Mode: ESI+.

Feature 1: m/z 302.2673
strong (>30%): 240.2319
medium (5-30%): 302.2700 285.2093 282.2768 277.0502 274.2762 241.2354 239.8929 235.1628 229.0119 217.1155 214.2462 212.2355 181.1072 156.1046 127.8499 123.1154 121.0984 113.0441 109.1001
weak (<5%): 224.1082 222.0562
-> Best ion formula, uncertain: C17H36NO3+. A better scan would help confirm this. (p = 0.80). Elutes at 5.9 min.
Assigned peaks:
  109.1001: C8H13+ (C9H23NO3 lost)
  240.2319: C15H30NO+ (C2H6O2 lost)
  302.2700: precursor

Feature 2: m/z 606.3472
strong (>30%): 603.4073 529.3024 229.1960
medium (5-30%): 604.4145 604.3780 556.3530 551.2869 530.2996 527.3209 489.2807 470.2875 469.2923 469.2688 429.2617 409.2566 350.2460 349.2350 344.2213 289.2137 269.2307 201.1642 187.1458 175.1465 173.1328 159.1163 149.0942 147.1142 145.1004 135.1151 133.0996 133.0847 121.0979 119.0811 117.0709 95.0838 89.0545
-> Best ion formula, uncertain: C29H52NO12+. A better scan would help confirm this. Elutes at 5.9 min.

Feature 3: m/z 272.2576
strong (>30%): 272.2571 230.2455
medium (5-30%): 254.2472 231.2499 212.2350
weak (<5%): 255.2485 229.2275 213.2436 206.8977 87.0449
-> Ion formula C16H34NO2+; adduct and structure open. A better scan would help confirm this. Elutes at 6.0 min.

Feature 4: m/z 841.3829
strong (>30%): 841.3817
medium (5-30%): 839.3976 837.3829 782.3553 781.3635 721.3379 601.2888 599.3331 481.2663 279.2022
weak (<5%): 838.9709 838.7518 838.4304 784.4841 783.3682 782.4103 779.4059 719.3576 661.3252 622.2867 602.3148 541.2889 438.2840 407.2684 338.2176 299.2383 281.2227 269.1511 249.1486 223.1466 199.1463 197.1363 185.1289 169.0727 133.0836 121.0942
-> Best ion formula, uncertain: C39H62NaO18+. This ion alone may not settle the call. (p = 0.66). Elutes at 6.0 min.
Assigned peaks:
  249.1486: C15H21O3+
  269.1511: C16H22NaO2+
  481.2663: C22H41O11+
  719.3576: C36H56NaO13+ (C3H6O5 lost)
  841.3817: precursor

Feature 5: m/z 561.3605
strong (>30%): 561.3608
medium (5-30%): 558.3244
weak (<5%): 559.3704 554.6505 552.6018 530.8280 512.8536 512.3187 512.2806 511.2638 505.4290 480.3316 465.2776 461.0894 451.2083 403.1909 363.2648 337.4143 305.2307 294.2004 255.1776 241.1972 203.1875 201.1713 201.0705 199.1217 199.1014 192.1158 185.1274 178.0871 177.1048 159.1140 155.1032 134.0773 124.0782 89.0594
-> Ion formula C27H54NaO10+; adduct and structure open. This ion alone may not settle the call. Elutes at 5.9 min.

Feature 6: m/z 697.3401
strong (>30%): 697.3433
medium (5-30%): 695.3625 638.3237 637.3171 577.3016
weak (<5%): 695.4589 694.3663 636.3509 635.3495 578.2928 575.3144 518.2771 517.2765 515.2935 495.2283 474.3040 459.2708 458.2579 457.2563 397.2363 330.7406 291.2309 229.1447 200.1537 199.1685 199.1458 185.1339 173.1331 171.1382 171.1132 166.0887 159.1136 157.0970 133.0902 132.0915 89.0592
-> Best ion formula, uncertain: C33H54NaO14+. A better scan would help confirm this. (p = 0.76). Elutes at 6.0 min.
Assigned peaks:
  89.0592: C4H9O2+
  171.1382: C10H19O2+
  173.1331: C13H17+
  199.1685: C12H23O2+
  291.2309: C19H31O2+
  397.2363: C23H34NaO4+
  457.2563: C25H38NaO6+
  517.2765: C27H42NaO8+ (C6H12O6 lost)
  575.3144: C30H48NaO9+ (C3H6O5 lost)
  577.3016: C31H45O10+ (C2H9NaO4 lost)
  637.3171: C31H50NaO12+ (C2H4O2 lost)
  638.3237: C31H51NaO12+•
  697.3433: precursor

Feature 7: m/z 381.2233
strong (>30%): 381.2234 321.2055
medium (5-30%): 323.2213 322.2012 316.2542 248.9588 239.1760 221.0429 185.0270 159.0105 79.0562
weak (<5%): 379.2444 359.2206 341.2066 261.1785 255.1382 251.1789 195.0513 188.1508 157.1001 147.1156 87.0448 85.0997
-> Best ion formula, uncertain: C19H34NaO6+. A better scan would help confirm this. Elutes at 6.0 min.

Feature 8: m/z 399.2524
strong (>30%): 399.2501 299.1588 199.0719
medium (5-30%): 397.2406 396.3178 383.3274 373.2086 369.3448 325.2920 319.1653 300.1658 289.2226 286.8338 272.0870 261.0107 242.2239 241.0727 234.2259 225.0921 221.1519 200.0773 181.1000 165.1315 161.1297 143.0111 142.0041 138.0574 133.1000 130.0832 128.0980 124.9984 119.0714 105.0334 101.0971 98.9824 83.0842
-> Best ion formula, uncertain: C18H40O7P+. Elutes at 6.1 min.

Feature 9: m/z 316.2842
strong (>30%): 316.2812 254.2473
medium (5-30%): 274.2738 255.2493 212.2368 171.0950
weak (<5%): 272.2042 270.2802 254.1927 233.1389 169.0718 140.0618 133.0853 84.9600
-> C18H38NO3+; most likely C18H37NO3 as [M+H]+. No structure assigned. A better scan would help confirm this. (p = 0.71). Elutes at 6.0 min.
Assigned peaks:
  212.2368: C14H30N+ (C4H8O3 lost)
  254.2473: C16H32NO+ (C2H6O2 lost)
  274.2738: C16H36NO2+ (C2H2O lost)
  316.2812: precursor
Structure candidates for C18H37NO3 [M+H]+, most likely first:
  N-[2-(2-hydroxyethoxy)ethyl]tetradecanamide, CCCCCCCCCCCCCC(=O)NCCOCCO 12%
  something else 88%

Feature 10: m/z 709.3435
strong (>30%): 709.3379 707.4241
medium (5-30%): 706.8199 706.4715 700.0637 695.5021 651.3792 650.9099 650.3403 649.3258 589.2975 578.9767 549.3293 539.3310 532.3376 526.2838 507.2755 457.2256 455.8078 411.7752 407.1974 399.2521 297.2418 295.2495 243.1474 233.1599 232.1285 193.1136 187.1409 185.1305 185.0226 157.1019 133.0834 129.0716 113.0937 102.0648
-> Best ion formula, uncertain: C34H54NaO14+. A better scan would help confirm this. Elutes at 6.0 min.

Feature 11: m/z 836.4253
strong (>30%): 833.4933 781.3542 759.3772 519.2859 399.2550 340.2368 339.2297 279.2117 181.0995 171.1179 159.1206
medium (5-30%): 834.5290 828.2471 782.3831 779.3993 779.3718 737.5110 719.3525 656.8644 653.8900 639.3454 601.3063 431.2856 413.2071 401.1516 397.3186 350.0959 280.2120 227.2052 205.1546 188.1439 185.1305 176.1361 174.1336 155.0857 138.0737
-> Best ion formula, uncertain: C39H66NO18+. A better scan would help confirm this. Elutes at 6.0 min.

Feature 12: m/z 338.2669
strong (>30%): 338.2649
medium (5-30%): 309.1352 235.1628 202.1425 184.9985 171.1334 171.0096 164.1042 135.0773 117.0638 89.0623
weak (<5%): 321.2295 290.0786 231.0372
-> Ion formula C18H37NNaO3+; adduct and structure open. This ion alone may not settle the call. Elutes at 6.0 min.

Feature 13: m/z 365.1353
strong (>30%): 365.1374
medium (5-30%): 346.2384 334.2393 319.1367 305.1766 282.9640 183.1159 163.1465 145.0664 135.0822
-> Best ion formula, uncertain: C20H22NaO5+. A better scan would help confirm this. Elutes at 6.0 min.

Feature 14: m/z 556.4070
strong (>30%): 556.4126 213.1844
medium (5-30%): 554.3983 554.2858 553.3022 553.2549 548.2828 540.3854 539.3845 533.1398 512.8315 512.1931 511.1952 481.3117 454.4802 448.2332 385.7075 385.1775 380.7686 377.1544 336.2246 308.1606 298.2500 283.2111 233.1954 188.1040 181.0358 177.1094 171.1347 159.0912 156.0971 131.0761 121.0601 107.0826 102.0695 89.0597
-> Ion formula C27H58NO10+; adduct and structure open. A better scan would help confirm this. Elutes at 5.9 min.

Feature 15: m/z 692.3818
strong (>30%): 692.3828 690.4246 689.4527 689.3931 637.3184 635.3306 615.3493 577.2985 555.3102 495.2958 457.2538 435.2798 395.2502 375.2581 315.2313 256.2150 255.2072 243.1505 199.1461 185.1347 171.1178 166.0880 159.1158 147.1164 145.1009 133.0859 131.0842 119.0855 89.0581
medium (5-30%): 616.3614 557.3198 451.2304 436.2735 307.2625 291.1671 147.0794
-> Best ion formula, uncertain: C33H58NO14+. A better scan would help confirm this. Elutes at 6.0 min.

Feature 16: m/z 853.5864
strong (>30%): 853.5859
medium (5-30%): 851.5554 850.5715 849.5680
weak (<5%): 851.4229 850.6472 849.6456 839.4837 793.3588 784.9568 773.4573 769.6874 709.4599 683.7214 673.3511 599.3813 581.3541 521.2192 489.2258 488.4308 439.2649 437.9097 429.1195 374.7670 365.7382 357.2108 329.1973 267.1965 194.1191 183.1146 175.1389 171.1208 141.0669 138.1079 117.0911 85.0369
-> Best ion formula, uncertain: C42H86NaO15+. This ion alone may not settle the call. Elutes at 6.0 min.

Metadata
Organism: Homo sapiens
Mass spectrometer: maXis impact HD
Extract: 90% ethanol-water
Material: stool (fecal swab)
Method: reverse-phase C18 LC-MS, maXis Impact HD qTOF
Title: American Gut Phase 1 - Metabolomics
Repository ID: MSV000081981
